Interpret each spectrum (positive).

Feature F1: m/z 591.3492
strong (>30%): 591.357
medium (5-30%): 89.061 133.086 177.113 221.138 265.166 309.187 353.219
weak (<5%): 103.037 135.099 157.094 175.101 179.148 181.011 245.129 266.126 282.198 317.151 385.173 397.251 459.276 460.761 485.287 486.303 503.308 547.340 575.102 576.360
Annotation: Small ions: 103.037 C4H7O3+, 89.061 C4H9O2+. It comes off at 3.0 min.

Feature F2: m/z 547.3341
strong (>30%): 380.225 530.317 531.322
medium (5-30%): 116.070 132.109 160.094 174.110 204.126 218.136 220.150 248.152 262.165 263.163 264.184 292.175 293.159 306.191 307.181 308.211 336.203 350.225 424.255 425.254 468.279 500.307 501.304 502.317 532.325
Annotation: Best ion formula, uncertain: C24H51O13+. This scan alone may not settle the call. Much of the strong signal is not assigned to this ion. It comes off at 2.7 min.

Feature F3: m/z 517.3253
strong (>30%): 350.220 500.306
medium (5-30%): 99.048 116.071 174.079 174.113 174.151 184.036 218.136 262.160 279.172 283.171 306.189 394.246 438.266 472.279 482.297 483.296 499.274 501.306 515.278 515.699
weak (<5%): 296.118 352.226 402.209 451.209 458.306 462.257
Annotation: Small ions: 174.151 C9H20NO2+, 116.071 C5H10NO2+. It comes off at 2.7 min.

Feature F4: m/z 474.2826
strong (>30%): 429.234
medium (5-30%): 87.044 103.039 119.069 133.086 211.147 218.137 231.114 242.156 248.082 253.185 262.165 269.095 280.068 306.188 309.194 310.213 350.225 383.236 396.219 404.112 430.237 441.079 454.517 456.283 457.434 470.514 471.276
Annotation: Small ions: 119.069 C5H11O3+, 87.044 C4H7O2+. It comes off at 2.6 min.

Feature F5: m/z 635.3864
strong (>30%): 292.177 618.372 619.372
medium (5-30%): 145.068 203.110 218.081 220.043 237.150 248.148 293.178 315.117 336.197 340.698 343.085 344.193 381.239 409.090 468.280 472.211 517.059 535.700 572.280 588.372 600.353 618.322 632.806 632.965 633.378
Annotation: Best ion formula, uncertain: C28H59O15+. This scan alone may not settle the call. Much of the strong signal is not assigned to this ion. It comes off at 2.9 min.

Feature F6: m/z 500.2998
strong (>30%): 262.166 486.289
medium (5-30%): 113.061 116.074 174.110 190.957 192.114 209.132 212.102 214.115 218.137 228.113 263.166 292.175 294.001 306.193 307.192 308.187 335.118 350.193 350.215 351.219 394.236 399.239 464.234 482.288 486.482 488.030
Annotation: Neutral losses: H2O to 482.288. Best ion formula, uncertain: C22H46NO11+. This ion alone may not settle the call. It comes off at 2.7 min.

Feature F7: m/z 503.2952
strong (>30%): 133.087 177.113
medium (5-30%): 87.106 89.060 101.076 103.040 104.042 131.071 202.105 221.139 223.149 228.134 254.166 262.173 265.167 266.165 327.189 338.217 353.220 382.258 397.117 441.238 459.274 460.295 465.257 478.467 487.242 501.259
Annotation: Small ions: 89.060 C4H9O2+. Ranked ion formulas (unconfirmed): C24H43N2O9+, score 0.08. It comes off at 2.8 min.

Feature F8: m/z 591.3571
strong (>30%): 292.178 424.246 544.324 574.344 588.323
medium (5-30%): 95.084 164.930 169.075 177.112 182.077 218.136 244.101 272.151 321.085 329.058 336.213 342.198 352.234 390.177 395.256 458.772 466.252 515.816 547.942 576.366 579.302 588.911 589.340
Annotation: Best ion formula, uncertain: C26H55O14+. This scan alone may not settle the call. Much of the strong signal is not assigned to this ion. It comes off at 2.8 min.

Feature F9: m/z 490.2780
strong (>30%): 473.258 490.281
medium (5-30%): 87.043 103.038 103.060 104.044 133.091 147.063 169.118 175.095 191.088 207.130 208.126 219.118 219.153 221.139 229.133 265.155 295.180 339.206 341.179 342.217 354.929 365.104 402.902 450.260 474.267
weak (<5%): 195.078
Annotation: Small ions: 103.038 C4H7O3+, 87.043 C4H7O2+. It comes off at 2.7 min.

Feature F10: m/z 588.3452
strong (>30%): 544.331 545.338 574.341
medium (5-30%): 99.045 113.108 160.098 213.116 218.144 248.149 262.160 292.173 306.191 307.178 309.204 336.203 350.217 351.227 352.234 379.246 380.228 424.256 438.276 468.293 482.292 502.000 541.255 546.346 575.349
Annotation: Neutral losses: HNCO to 545.338. Small ions: 113.108 C6H13N2+. It comes off at 2.8 min.

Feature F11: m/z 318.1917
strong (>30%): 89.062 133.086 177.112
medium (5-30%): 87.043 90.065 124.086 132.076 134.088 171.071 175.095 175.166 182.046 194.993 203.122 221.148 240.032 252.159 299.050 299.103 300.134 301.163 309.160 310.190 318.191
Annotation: Small ions: 89.062 C4H9O2+, 87.043 C4H7O2+. It comes off at 3.0 min.

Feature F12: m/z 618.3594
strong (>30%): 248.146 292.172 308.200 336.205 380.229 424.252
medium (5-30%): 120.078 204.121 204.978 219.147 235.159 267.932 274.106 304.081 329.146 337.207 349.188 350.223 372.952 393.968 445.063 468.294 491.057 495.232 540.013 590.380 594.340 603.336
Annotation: Ranked ion formulas (unconfirmed): C27H57NO12P+, score 0.19. It comes off at 2.9 min.

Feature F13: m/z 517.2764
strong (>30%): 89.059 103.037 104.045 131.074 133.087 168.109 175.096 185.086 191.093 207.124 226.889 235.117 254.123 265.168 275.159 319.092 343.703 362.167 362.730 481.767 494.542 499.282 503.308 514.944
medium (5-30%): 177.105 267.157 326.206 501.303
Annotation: Small ions: 103.037 C4H7O3+, 89.059 C4H9O2+. It comes off at 2.8 min.

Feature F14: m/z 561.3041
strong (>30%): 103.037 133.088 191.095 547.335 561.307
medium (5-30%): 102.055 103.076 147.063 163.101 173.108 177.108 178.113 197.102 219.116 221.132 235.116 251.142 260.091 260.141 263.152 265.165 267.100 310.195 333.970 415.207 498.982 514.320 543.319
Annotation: Small ions: 103.037 C4H7O3+, 102.055 C4H8NO2+. It comes off at 2.9 min.

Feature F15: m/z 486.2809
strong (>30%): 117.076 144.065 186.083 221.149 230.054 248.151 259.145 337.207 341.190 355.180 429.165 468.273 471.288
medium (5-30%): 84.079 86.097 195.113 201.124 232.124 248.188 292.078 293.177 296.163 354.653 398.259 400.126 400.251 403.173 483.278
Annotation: Neutral losses: H2O to 468.273. Small ions: 86.097 C5H12N+. It comes off at 2.7 min.

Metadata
Organism or sample type: Homo sapiens
Instrument: maXis
Preparation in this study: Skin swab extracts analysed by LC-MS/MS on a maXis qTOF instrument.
Material: skin swab extract
Study: skin swabs
MassIVE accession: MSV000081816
